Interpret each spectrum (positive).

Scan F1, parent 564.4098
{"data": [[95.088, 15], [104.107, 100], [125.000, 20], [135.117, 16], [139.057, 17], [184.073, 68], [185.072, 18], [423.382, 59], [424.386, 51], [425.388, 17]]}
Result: Low-mass fragments fit 135.117 C10H15+, 104.107 C5H14NO+. Often a marker: 104.107 (choline); isomers are possible. Elutes at 8.4 min.

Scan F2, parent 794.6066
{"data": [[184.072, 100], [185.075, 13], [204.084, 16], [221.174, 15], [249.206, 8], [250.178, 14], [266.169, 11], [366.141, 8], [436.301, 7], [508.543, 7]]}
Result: Likely formula C46H84NO7P ([M+H]+, ion C46H85NO7P+). Likely class: Glycerophospholipids. This scan alone may not settle the call. (p = 0.83). Elutes at 8.6 min.
Peak formulas, by exact mass: 508.543: C34H70NO+; 250.178: C15H24NO2+; 249.206: C13H29O4+; 221.174: C11H25O4+; 184.072: C5H15NO4P+

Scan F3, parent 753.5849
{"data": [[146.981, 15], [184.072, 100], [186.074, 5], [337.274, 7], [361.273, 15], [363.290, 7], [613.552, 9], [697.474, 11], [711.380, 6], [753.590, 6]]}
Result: Likely the lipid SM 38:4;O2 (C43H81N2O6P, [M+H]+). (p = 0.75). Elutes at 8.8 min.
Peak formulas, by exact mass: 753.590: C43H82N2O6P+ precursor; 184.072: C5H15NO4P+

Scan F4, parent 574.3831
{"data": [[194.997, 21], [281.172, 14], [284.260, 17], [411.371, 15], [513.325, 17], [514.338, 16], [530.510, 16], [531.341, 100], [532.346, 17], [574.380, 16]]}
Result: A weak lead: LPE 23:0, C28H58NO7P, [M+Na]+. Another ion of the same compound would help confirm this. (p = 0.62). Elutes at 8.9 min.
Peak formulas, by exact mass: 574.380: C28H58NNaO7P+ precursor; 531.341: C26H53NaO7P+ (loss of C2H5N)

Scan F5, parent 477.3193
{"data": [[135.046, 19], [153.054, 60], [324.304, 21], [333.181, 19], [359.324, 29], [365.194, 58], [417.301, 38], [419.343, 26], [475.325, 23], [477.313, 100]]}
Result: Losses from the precursor: C2H4O2 to 417.301. Elutes at 9.0 min.

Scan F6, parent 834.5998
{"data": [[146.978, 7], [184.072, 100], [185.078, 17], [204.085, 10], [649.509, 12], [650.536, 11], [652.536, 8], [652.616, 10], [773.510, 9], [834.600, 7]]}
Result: Likely the lipid PC 40:6 (C48H84NO8P, [M+H]+). (p = 0.75). Elutes at 9.1 min.
Peak formulas, by exact mass: 834.600: C48H85NO8P+ precursor; 649.509: C42H67NO4+•; 204.085: C8H14NO5+; 184.072: C5H15NO4P+

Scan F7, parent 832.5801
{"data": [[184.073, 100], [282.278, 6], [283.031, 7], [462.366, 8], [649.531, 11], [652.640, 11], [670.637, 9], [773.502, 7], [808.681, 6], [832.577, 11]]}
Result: Likely the lipid PC 40:7 (C48H82NO8P, [M+H]+). (p = 0.89). Elutes at 9.2 min.
Peak formulas, by exact mass: 832.577: C48H83NO8P+ precursor; 652.640: C45H82NO+; 462.366: C25H53NO4P+; 282.278: C18H36NO+; 184.073: C5H15NO4P+

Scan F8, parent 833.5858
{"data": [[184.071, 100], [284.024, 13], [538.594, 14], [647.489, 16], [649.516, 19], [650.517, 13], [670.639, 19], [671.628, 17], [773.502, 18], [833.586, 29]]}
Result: A weak lead: PC 40:7, C48H82NO8P, [M+H]+. The selected precursor is its M+1 isotope peak. (p = 0.58). Elutes at 9.5 min.

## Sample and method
Source: Homo sapiens
Mass spectrometer: maXis
Study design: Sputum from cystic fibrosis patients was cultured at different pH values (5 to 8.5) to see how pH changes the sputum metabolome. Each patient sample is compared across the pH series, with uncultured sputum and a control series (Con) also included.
Treatment: culture in medium at set pH
Material: cystic fibrosis sputum
Dose: pH 8
Clinical group: cystic fibrosis
Study: WinCF pH Experiment Dec 2015
MassIVE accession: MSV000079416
